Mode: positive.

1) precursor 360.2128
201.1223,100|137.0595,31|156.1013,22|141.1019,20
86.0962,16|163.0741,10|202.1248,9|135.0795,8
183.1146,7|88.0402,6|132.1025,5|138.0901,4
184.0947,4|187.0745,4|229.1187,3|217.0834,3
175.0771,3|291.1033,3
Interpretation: [M+H]+ of C16H29N3O6; a weak lead is Asp-Leu-Ile, CCC(C)C(NC(=O)C(CC(C)C)NC(=O)C(N)CC(=O)O)C(=O)O or something close to it. Retention time: 219 s.
Peak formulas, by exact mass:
- 86.0962 C5H12N+
- 88.0402 C3H6NO2+
- 132.1025 C6H14NO2+
- 135.0795 C9H11O+
- 137.0595 C8H9O2+
- 141.1019 C7H13N2O+
- 156.1013 C8H14NO2+
- 163.0741 C8H9N3O+•
- 187.0745 C12H11O2+
- 201.1223 C9H17N2O3+
Ranked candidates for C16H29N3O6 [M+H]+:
- 0.11 Asp-Ile-Ile, CCC(C)C(NC(=O)C(NC(=O)C(N)CC(=O)O)C(C)CC)C(=O)O
- 0.08 Asp-Leu-Ile, CCC(C)C(NC(=O)C(CC(C)C)NC(=O)C(N)CC(=O)O)C(=O)O
- 0.07 Asp-Leu-Leu, CC(C)CC(NC(=O)C(CC(C)C)NC(=O)C(N)CC(=O)O)C(=O)O
- 0.07 Asp-Ile-Leu, CCC(C)C(NC(=O)C(N)CC(=O)O)C(=O)NC(CC(C)C)C(=O)O
- 0.67 none of these

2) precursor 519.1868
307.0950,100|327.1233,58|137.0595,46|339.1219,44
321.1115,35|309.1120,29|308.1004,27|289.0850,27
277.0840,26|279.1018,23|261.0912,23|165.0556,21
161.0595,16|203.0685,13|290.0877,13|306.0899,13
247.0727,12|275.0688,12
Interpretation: [M+H]+ of C26H30O11; a weak lead is COc1cc(C2Oc3c(OC)cc(C=CC=O)cc3C2COC2OC(CO)C(O)C(O)C2O)ccc1O or something close to it. Likely class: 2-arylbenzofuran flavonoids. Retention time: 243 s.
Peak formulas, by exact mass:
- 137.0595 C8H9O2+
- 161.0595 C10H9O2+
- 261.0912 C18H13O2+
- 275.0688 C18H11O3+
- 279.1018 C18H15O3+
- 307.0950 C19H15O4+
- 309.1120 C19H17O4+
- 321.1115 C20H17O4+
- 327.1233 C19H19O5+
- 339.1219 C20H19O5+
Ranked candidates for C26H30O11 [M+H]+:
- 0.19 COc1cc(C2Oc3c(OC)cc(C=CC=O)cc3C2COC2OC(CO)C(O)C(O)C2O)ccc1O
- 0.81 none of these

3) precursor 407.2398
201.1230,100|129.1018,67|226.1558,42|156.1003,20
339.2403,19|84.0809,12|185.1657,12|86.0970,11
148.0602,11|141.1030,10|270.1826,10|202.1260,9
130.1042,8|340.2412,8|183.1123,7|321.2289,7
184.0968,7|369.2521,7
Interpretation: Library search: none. No confident formula. By mass alone: 86.0970 C5H12N+, 84.0809 C5H10N+. Retention time: 231 s.

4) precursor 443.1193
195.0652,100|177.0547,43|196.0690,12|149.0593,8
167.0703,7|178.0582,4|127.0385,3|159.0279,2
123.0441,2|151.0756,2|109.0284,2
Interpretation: Likely formula C19H22O12 ([M+H]+, ion C19H23O12+). Retention time: 234 s.
Peak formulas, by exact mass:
- 149.0593 C9H9O2+
- 167.0703 C9H11O3+
- 177.0547 C10H9O3+
- 195.0652 C10H11O4+
Ranked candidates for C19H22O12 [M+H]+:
- 0.20 C=CC1C2=CCOC(=O)C2=COC1OC1OC(COC(=O)CC(=O)O)C(O)C(O)C1O (in silico)
- 0.80 none of these

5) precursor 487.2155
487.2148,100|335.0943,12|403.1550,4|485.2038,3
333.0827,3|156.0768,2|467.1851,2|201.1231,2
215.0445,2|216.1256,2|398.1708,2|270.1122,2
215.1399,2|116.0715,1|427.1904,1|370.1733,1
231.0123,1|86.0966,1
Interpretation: Tentative composition C21H36NaO11+. Retention time: 223 s.

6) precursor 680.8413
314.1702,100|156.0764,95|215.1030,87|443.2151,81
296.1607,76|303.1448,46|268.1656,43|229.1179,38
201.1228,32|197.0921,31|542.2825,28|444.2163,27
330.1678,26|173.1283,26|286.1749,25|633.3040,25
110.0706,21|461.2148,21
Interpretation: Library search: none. No confident formula. By mass alone: 173.1283 C8H17N2O2+, 156.0764 C6H10N3O2+, 110.0706 C5H8N3+. Commonly read as 110.0706 (histidine immonium), though other structures fit. Retention time: 252 s.

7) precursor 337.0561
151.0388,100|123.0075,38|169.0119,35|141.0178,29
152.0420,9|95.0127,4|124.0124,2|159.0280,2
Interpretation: Tentative composition C15H13O9+. Retention time: 249 s.
Peak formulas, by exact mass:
- 95.0127 C5H3O2+
- 141.0178 C6H5O4+
- 151.0388 C8H7O3+

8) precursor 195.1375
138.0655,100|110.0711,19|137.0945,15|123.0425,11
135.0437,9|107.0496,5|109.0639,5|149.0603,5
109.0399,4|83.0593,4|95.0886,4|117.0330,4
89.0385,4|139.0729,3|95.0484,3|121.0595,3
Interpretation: Tentative composition C12H19O2+. The call may need more than this one scan. Much of the strong signal is not assigned to this ion. Retention time: 225 s.

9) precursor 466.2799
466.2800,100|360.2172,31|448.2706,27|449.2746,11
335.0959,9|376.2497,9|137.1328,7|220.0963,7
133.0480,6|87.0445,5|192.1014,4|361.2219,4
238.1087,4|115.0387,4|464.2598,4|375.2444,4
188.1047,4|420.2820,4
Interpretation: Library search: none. No confident formula. By mass alone: 137.1328 C10H17+, 115.0387 C5H7O3+, 87.0445 C4H7O2+. Retention time: 262 s.

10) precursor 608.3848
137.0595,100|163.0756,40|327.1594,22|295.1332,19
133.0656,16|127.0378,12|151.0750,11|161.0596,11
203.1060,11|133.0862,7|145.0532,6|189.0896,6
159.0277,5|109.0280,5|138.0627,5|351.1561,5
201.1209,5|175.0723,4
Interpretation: [M+NH4]+ of C26H54O14, probably HO-PEG13-OH, OCCOCCOCCOCCOCCOCCOCCOCCOCCOCCOCCOCCOCCO. Likely class: Organooxygen compounds. A better scan would help confirm this. Retention time: 235 s.
Peak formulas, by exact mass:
- 109.0280 C6H5O2+
- 133.0656 C9H9O+
- 133.0862 C6H13O3+ (*CCOCCOCCO)
- 137.0595 C8H9O2+
- 151.0750 C9H11O2+
- 159.0277 C6H7O5+
- 161.0596 C10H9O2+
- 163.0756 C10H11O2+
- 203.1060 C13H15O2+
- 295.1332 C19H19O3+
- 327.1594 C20H23O4+
Ranked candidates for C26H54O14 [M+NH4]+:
- 0.78 HO-PEG13-OH, OCCOCCOCCOCCOCCOCCOCCOCCOCCOCCOCCOCCOCCO
- 0.22 none of these

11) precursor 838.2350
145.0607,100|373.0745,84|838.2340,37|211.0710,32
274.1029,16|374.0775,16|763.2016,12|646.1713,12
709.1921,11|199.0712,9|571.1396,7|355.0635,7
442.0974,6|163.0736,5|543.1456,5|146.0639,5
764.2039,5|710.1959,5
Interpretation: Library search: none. No confident formula. Mass differences fit C2H5NO2 to 763.2016, C5H7NO3 to 709.1921. By mass alone: 145.0607 C5H9N2O3+. Retention time: 237 s.

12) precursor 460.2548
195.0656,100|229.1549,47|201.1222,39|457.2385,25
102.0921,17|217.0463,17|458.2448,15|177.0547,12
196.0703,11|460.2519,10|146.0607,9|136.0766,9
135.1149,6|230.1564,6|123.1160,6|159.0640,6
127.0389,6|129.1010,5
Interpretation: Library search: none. No confident formula. By mass alone: 127.0389 C6H7O3+, 123.1160 C9H15+. Retention time: 233 s.

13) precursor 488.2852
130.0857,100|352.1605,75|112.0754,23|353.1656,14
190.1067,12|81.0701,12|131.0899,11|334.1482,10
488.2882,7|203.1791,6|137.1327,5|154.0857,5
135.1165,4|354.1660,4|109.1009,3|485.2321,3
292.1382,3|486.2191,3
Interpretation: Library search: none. Candidate ion formulas, none certain: C24H42NO9+, score 0.63. Assuming C24H42NO9+: peaks explained: 352.1605 C14H26NO9+, 334.1482 C14H24NO8+, 203.1791 C15H23+, 190.1067 C8H16NO4+, 154.0857 C8H12NO2+, 137.1327 C10H17+, 135.1165 C10H15+, 81.0701 C6H9+. Retention time: 278 s.

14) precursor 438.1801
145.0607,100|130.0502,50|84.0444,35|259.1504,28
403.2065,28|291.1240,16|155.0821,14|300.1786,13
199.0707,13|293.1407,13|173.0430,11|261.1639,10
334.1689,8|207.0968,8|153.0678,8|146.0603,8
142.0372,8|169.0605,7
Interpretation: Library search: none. No confident formula. By mass alone: 169.0605 C7H9N2O3+, 145.0607 C5H9N2O3+, 130.0502 C5H8NO3+, 84.0444 C4H6NO+. Commonly read as 84.0444 (glutamate or glutamine fragment), though other structures fit. Retention time: 285 s.

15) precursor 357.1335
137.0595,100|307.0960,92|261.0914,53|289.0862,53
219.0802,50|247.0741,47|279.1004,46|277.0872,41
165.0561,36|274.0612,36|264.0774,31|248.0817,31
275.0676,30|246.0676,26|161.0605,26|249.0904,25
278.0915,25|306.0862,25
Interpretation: [M+H]+ of C20H20O6; a weak lead is Balanophonin, COc1cc(C2Oc3c(OC)cc(C=CC=O)cc3C2CO)ccc1O or something close to it. Retention time: 283 s.
Peak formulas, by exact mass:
- 137.0595 C8H9O2+
- 161.0605 C10H9O2+
- 219.0802 C16H11O+
- 246.0676 C17H10O2+•
- 247.0741 C17H11O2+
- 248.0817 C17H12O2+•
- 249.0904 C17H13O2+
- 261.0914 C18H13O2+ (loss of C2H8O4)
- 264.0774 C17H12O3+•
- 274.0612 C18H10O3+•
- 279.1004 C18H15O3+ (loss of C2H6O3)
- 289.0862 C19H13O3+ (loss of CH8O3)
- 307.0960 C19H15O4+ (loss of CH6O2)
Ranked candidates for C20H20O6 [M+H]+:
- 0.25 Balanophonin, COc1cc(C2Oc3c(OC)cc(C=CC=O)cc3C2CO)ccc1O
- 0.04 COc1cc2c(cc1O)-c1c(OC)cc(C=CC=O)cc1C(CO)C2O
- 0.71 none of these

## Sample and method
Source given for the study: food metagenome
MS platform: maXis
This injection: material: Carrot_juice; extract: ethanol; method: C18 RP-UHPLC, positive mode, maXis Impact
Title: GFOP - Food - Plate8 normalLQ
